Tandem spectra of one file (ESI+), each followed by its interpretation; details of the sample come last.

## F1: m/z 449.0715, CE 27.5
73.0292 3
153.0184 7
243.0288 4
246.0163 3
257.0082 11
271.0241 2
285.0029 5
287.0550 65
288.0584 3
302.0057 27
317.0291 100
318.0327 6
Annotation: Tentatively COc1c(O)cc2c(=O)oc3c(O)c(OC4OCC(O)C(O)C4O)cc4c(=O)oc1c2c34 or a related isomer (C20H16O12, [M+H]+). Class: Tannins.
Structure candidates for C20H16O12 [M+H]+, most likely first: COc1c(O)cc2c(=O)oc3c(O)c(OC4OCC(O)C(O)C4O)cc4c(=O)oc1c2c34: 25%; something else: 75%
Annotated peaks: 317.0291: C15H9O8+ (loss of C5H8O4); 287.0550: C15H11O6+ (loss of C5H6O6); 243.0288: C13H7O5+; 153.0184: C7H5O4+

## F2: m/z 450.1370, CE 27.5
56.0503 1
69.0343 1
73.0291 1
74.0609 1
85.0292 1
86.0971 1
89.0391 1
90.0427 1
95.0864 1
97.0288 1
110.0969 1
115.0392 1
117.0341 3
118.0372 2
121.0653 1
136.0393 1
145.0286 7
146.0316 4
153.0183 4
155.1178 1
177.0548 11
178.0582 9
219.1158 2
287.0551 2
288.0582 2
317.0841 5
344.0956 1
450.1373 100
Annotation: By mass alone: 155.1178 C8H15N2O+, 121.0653 C8H9O+, 115.0392 C5H7O3+, 110.0969 C7H12N+, 97.0288 C5H5O2+, 89.0391 C7H5+, 86.0971 C5H12N+. Formula candidates: C17H28N3O7S2+ (83% of fragment height).

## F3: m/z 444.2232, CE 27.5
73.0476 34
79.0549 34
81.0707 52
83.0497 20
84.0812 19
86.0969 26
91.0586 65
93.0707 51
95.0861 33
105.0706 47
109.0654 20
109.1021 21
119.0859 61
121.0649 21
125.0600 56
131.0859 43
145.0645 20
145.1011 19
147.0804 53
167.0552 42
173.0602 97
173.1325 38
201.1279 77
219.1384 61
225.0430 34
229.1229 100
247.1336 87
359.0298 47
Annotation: Ion formula probably C21H34NO9+.
Annotated peaks: 247.1336: C15H19O3+ (loss of C6H15NO6); 229.1229: C15H17O2+; 225.0430: C13H7NO3+•; 219.1384: C14H19O2+; 201.1279: C14H17O+; 173.1325: C13H17+; 173.0602: C11H9O2+; 167.0552: C5H11O6+; 147.0804: C10H11O+; 145.1011: C11H13+; 145.0645: C10H9O+; 131.0859: C10H11+; 125.0600: C7H9O2+; 121.0649: C8H9O+; 119.0859: C9H11+; 109.1021: C8H13+; 109.0654: C7H9O+; 105.0706: C8H9+; 95.0861: C7H11+; 93.0707: C7H9+; 83.0497: C5H7O+; 81.0707: C6H9+; 79.0549: C6H7+

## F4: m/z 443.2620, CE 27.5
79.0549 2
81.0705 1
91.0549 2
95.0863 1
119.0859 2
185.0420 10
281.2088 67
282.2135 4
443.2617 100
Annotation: Ion formula probably C21H40NaO8+.
Annotated peaks: 443.2617: precursor; 281.2088: C15H30NaO3+ (loss of C6H10O5); 185.0420: C6H10NaO5+

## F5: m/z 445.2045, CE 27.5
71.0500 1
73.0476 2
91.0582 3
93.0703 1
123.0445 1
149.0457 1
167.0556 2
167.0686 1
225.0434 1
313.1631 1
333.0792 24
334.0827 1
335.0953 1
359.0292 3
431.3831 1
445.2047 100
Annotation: Formula candidates: C25H33O5S+ (52% of fragment height); C19H34NaO10+ (54% of fragment height).

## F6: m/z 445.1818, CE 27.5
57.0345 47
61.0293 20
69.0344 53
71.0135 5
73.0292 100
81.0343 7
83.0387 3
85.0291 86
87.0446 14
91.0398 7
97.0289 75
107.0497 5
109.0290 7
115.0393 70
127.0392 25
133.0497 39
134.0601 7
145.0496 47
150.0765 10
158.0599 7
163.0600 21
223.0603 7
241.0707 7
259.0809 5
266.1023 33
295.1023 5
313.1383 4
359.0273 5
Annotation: Tentatively Vicianin, N#CC(OC1OC(COC2OCC(O)C(O)C2O)C(O)C(O)C1O)c1ccccc1 or a related isomer (C19H25NO10, [M+NH4]+).
Structure candidates for C19H25NO10 [M+NH4]+, most likely first: Vicianin, N#CC(OC1OC(COC2OCC(O)C(O)C2O)C(O)C(O)C1O)c1ccccc1: 38%; N#CCc1ccc(OC2OC(COC3OCC(O)C(O)C3O)C(O)C(O)C2O)cc1 (in silico): 4%; something else: 58%
Annotated peaks: 295.1023: C11H19O9+ (loss of C8H10N2O); 266.1023: C13H16NO5+ (loss of C6H13NO5); 259.0809: C11H15O7+ (loss of C8H14N2O3); 241.0707: C11H13O6+; 223.0603: C11H11O5+; 163.0600: C6H11O5+; 158.0599: C10H8NO+; 150.0765: C5H12NO4+; 145.0496: C6H9O4+; 134.0601: C8H8NO+; 133.0497: C5H9O4+; 127.0392: C6H7O3+; 115.0393: C5H7O3+; 109.0290: C6H5O2+; 107.0497: C7H7O+; 97.0289: C5H5O2+; 91.0398: C3H7O3+; 87.0446: C4H7O2+; 85.0291: C4H5O2+; 81.0343: C5H5O+; 73.0292: C3H5O2+; 71.0135: C3H3O2+; 69.0344: C4H5O+; 61.0293: C2H5O2+; 57.0345: C3H5O+

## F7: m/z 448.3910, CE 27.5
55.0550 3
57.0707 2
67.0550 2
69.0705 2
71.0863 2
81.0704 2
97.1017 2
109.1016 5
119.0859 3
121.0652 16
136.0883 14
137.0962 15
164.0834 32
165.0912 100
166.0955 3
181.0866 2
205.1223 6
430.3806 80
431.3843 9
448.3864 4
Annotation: Mass differences fit H2O to 430.3806. Formula candidates: C27H50N3O2+ (77% of fragment height). Top candidate: [M+H]+ of C27H49N3O2. Under C27H50N3O2+: fragment formulas: 430.3806 C27H48N3O+, 205.1223 C13H17O2+, 165.0912 C10H13O2+, 137.0962 C9H13O+, 121.0652 C8H9O+, 109.1016 C8H13+.

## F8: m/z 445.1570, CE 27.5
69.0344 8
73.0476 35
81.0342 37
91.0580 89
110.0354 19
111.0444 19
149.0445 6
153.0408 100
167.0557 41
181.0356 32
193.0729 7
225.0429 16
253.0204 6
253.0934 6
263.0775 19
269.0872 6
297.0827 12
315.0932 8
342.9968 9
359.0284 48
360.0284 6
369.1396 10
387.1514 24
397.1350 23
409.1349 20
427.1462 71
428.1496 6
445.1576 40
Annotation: Mass differences fit H2O to 427.1462. Formula candidates: C19H22FN8O2S+ (74% of fragment height). Top candidate: [M+H]+ of C19H21FN8O2S. Under C19H22FN8O2S+: assigned ions: 427.1462 C19H20FN8OS+, 409.1349 C19H18FN8S+, 397.1350 C18H18FN8S+, 387.1514 C17H20FN8S+, 297.0827 C12H14FN4O2S+, 269.0872 C11H14FN4OS+, 193.0729 C8H9N4O2+, 153.0408 C5H5N4O2+, 111.0444 C6H7O2+, 91.0580 C4H11S+, 69.0344 C4H5O+.

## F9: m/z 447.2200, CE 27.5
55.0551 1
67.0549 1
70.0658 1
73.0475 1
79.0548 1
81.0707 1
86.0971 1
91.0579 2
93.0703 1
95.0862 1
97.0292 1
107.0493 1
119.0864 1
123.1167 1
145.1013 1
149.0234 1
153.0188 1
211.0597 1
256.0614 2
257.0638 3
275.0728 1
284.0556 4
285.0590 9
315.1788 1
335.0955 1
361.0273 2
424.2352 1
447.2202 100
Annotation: Mass differences fit C5H8O4 to 315.1788. By mass alone: 145.1013 C11H13+, 123.1167 C9H15+, 107.0493 C7H7O+, 95.0862 C7H11+, 93.0703 C7H9+, 79.0548 C6H7+.

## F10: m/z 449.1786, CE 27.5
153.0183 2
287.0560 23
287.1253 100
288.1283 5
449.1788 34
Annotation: Ion formula probably C21H30NaO9+.
Annotated peaks: 449.1788: precursor; 287.1253: C15H20NaO4+ (loss of C6H10O5)

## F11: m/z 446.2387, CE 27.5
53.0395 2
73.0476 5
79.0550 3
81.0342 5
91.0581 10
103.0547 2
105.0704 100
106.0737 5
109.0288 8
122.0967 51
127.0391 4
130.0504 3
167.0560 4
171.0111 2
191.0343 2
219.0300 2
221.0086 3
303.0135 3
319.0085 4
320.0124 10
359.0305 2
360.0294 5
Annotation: Ion formula probably C21H36NO9+.
Annotated peaks: 122.0967: C8H12N+; 109.0288: C6H5O2+; 105.0704: C8H9+; 81.0342: C5H5O+

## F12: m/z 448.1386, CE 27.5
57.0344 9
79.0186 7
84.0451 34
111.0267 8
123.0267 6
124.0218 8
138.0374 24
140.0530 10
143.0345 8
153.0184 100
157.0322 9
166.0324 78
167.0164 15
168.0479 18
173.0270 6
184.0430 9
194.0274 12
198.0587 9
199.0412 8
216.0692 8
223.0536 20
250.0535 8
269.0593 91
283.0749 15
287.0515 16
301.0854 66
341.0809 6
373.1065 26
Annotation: Mass differences fit C2H5NO2 to 373.1065. Formula candidates: C17H26N3O9S+ (91% of fragment height). Under C17H26N3O9S+: main product ions: 373.1065 C15H21N2O7S+, 341.0809 C14H17N2O6S+, 301.0854 C12H17N2O5S+, 287.0515 C10H11N2O8+, 283.0749 C12H15N2O4S+, 269.0593 C11H13N2O4S+, 250.0535 C12H12NO3S+, 223.0536 C10H11N2O2S+, 216.0692 C9H14NO3S+, 198.0587 C9H12NO2S+, 194.0274 C9H8NO2S+, 184.0430 C8H10NO2S+, 173.0270 C7H9O3S+, 168.0479 C8H10NOS+, 167.0164 C8H7O2S+, 166.0324 C8H8NOS+, 157.0322 C7H9O2S+, 153.0184 C7H5O4+, 143.0345 C6H7O4+, 140.0530 C7H10NS+, 138.0374 C7H8NS+, 124.0218 C6H6NS+, 123.0267 C7H7S+, 111.0267 C6H7S+, 84.0451 C4H6NO+, 79.0186 C5H3O+, 57.0344 C3H5O+.

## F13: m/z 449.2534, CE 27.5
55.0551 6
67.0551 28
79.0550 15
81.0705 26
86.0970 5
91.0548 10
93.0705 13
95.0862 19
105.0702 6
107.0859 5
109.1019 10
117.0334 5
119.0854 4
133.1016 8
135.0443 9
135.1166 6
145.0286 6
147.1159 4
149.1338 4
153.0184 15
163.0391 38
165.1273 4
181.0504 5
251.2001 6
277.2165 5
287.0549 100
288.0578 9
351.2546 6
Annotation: The ion is C25H37O7+.
Annotated peaks: 351.2546: C21H35O4+ (loss of C4H2O3); 277.2165: C18H29O2+ (loss of C7H8O5); 251.2001: C16H27O2+ (loss of C9H10O5); 181.0504: C9H9O4+; 165.1273: C11H17O+; 163.0391: C9H7O3+; 153.0184: C7H5O4+; 145.0286: C9H5O2+; 135.1166: C10H15+; 135.0443: C8H7O2+; 133.1016: C10H13+; 119.0854: C9H11+; 117.0334: C8H5O+; 109.1019: C8H13+; 107.0859: C8H11+; 105.0702: C8H9+; 95.0862: C7H11+; 93.0705: C7H9+; 91.0548: C7H7+; 81.0705: C6H9+; 79.0550: C6H7+; 67.0551: C5H7+; 55.0551: C4H7+

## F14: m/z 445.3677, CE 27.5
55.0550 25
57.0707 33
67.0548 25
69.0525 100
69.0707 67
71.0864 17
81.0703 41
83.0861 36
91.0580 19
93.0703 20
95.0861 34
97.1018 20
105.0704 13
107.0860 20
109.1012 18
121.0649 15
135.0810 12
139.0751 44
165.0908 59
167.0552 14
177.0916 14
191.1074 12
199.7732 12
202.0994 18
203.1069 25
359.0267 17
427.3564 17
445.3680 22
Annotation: Ion C29H49O3+, likely [M+H]+ of C29H48O3; structure open.
Structure candidates for C29H48O3 [M+H]+, most likely first: CC(C)=CCCC(C)CCCC(C)CCCC(C)(O)CCC1=C(C)C(=O)C(C)=C(C)C1=O: 7%; Cc1c(C)c2c(c(C=O)c1O)CCC(C)(CCCC(C)CCCC(C)CCCC(C)C)O2: 5%; CC(=CC(=O)c1c(C)c(O)c(C)c(C)c1O)CCCC(C)CCCC(C)CCCC(C)C: 5%; something else: 83%
Annotated peaks: 445.3680: precursor; 427.3564: C29H47O2+ (loss of H2O); 203.1069: C13H15O2+; 202.0994: C13H14O2+•; 191.1074: C12H15O2+; 177.0916: C11H13O2+; 165.0908: C10H13O2+; 139.0751: C8H11O2+; 135.0810: C9H11O+; 121.0649: C8H9O+; 109.1012: C8H13+; 107.0860: C8H11+; 105.0704: C8H9+; 97.1018: C7H13+; 95.0861: C7H11+; 93.0703: C7H9+; 83.0861: C6H11+; 81.0703: C6H9+; 71.0864: C5H11+; 69.0707: C5H9+; 67.0548: C5H7+; 57.0707: C4H9+; 55.0550: C4H7+

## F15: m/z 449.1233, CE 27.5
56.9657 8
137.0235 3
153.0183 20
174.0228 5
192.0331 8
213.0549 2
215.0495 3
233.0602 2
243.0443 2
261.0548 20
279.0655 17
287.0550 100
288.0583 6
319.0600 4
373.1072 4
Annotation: Ion formula probably C25H21O8+.
Annotated peaks: 319.0600: C19H11O5+ (loss of C6H10O3); 287.0550: C15H11O6+ (loss of C10H10O2); 279.0655: C17H11O4+ (loss of C8H10O4); 261.0548: C17H9O3+ (loss of C8H12O5); 153.0183: C7H5O4+

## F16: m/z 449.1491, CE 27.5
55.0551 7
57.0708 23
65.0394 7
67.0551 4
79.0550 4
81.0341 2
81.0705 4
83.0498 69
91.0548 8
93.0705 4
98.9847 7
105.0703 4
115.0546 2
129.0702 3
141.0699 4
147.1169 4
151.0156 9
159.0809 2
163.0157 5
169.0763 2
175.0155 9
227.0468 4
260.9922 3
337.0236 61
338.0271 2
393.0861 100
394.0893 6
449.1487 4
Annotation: Tentatively CC(C)(C)c1ccc(OP2(=O)OCC3(COP(=O)(O)OC3)CO2)c(C(C)(C)C)c1 (C19H30O8P2, [M+H]+).
Structure candidates for C19H30O8P2 [M+H]+, most likely first: CC(C)(C)c1ccc(OP2(=O)OCC3(COP(=O)(O)OC3)CO2)c(C(C)(C)C)c1: 54%; something else: 46%
Annotated peaks: 449.1487: precursor; 393.0861: C15H23O8P2+ (loss of C4H8); 337.0236: C11H15O8P2+ (loss of C8H16); 175.0155: C6H8O4P+; 163.0157: C5H8O4P+; 151.0156: C4H8O4P+; 141.0699: C11H9+; 98.9847: H4O4P+; 91.0548: C7H7+; 83.0498: C5H7O+; 81.0705: C6H9+; 65.0394: C5H5+; 57.0708: C4H9+; 55.0551: C4H7+

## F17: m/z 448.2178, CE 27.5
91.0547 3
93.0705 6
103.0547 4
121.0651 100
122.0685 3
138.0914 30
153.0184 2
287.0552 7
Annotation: By mass alone: 138.0914 C8H12NO+, 121.0651 C8H9O+.

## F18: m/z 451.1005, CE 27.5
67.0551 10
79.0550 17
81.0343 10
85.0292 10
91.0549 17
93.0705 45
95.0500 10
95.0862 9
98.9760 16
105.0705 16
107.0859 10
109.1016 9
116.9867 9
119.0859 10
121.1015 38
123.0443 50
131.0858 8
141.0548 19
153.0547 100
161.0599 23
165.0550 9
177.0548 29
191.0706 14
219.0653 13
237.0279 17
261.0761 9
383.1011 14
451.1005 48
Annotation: By mass alone: 153.0547 C8H9O3+, 141.0548 C7H9O3+, 131.0858 C10H11+, 123.0443 C7H7O2+, 121.1015 C9H13+, 119.0859 C9H11+, 109.1016 C8H13+, 107.0859 C8H11+, 105.0705 C8H9+, 93.0705 C7H9+.

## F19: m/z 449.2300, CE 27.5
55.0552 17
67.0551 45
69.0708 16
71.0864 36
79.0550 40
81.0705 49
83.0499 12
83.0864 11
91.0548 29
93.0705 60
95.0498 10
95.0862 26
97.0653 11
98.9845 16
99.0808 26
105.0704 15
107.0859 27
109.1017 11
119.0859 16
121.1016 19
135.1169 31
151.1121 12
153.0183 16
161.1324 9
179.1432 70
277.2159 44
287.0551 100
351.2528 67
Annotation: Mass differences fit H3PO4 to 351.2528. By mass alone: 161.1324 C12H17+, 151.1121 C10H15O+, 135.1169 C10H15+, 121.1016 C9H13+, 119.0859 C9H11+, 109.1017 C8H13+, 107.0859 C8H11+, 105.0704 C8H9+, 99.0808 C6H11O+, 97.0653 C6H9O+, 95.0862 C7H11+, 93.0705 C7H9+, 91.0548 C7H7+.

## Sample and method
Study organism: Persicaria chinensis
MS platform: Q Exactive
Title: Reference metabolome of Persicaria chinensis, several tissues, redundant spectra removed
